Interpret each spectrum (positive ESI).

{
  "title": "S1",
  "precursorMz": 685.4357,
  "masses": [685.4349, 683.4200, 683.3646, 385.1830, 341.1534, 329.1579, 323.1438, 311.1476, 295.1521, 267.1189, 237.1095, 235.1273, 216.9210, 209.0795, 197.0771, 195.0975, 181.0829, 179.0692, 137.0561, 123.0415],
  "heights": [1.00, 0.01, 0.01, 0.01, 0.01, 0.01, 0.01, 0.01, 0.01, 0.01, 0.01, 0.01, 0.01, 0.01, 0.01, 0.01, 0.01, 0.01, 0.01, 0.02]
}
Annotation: The ion is C42H63NaO4P+. This ion alone may not settle the call. RT 659 s.

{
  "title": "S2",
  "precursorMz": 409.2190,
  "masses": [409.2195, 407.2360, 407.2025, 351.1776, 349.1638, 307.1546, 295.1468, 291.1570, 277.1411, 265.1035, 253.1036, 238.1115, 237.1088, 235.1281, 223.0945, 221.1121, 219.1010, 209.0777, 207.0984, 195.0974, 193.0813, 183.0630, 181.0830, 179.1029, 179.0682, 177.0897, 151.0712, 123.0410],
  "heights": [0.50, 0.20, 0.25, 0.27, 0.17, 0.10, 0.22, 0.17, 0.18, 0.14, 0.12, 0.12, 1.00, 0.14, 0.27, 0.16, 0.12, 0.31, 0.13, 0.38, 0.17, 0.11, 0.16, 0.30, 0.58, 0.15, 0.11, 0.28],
  "annotation": ["precursor", "", "", "C17H28NaO6+ loss of C3H6O", "C17H26NaO6+ loss of C3H8O", "C17H23O5+", "", "C15H24NaO4+", "C14H22NaO4+", "C12H18NaO5+", "C11H18NaO5+", "", "C11H18NaO4+", "", "C10H16NaO4+", "", "C13H15O3+", "C9H14NaO4+", "C10H16NaO3+", "", "", "C7H12NaO4+", "C8H14NaO3+", "", "C8H12NaO3+", "C9H14NaO2+", "", "C5H8NaO2+"]
}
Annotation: Ion formula probably C20H34NaO7+. A better scan would help confirm this. RT 639 s.

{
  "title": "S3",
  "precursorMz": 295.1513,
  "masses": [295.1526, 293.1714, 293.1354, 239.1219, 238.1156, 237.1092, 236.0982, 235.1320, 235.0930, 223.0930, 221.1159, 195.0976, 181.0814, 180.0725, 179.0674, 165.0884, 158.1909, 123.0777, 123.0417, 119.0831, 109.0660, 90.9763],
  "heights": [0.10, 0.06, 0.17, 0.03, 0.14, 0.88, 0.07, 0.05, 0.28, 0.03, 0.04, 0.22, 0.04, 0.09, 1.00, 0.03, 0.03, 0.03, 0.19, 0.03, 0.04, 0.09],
  "annotation": ["precursor", "", "", "", "", "C11H18NaO4+ loss of C3H6O", "", "", "C11H16NaO4+ loss of C3H8O", "", "", "", "", "", "C8H12NaO3+", "", "", "", "C5H8NaO2+", "", "", ""]
}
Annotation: Ion formula probably C14H24NaO5+. RT 643 s.
Possible structures for C14H24O5 [M+Na]+ (probability): 0.16 1,2-bis[(4S)-2,2-dimethyl-1,3-dioxolan-4-yl]but-3-en-2-ol, C=CC(O)(CC1COC(C)(C)O1)C1COC(C)(C)O1; 0.84 none of these

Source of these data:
Sample origin: Ceratotherium simum simum
Mass spectrometer: maXis
Preparation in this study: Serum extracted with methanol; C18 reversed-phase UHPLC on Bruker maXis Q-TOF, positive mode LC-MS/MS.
Treatment: undigested
Extract: methanol
Material: serum
Title: SD Zoo - Rhino serum - 2020
